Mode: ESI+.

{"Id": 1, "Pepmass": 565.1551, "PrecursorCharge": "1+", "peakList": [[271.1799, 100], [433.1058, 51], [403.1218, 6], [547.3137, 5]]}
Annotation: Tentative composition C26H29O14+. A better scan would help confirm this. Some main peaks are unassigned, so the spectrum may be mixed. Observed at 49.5 min. Collision energy 35.

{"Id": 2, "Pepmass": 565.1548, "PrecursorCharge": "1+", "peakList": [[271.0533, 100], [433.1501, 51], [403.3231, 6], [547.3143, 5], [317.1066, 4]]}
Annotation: Tentative composition C26H29O14+. A better scan would help confirm this. Confidence 0.77. Observed at 49.5 min. Collision energy 35.
Peak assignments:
  317.1066 C10H21O11+
  433.1501 C22H25O9+ (loss of C4H4O5)

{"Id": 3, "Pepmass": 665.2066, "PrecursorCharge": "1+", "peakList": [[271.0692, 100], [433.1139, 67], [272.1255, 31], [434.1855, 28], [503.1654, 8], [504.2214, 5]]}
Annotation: Tentative composition C31H37O16+. A better scan would help confirm this. Observed at 49.5 min. Collision energy 35.

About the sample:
Listed for the study as a whole: Petroselinum crispum, blank sample
MS platform: LTQ-FT (Thermo Fisher Scientific)
Run details: treatment: cultivation shelf grown; tissue: shoot; cultivar: Paramount; organism: Petroselinum crispum
Dataset: LC-MS analysis of parsley
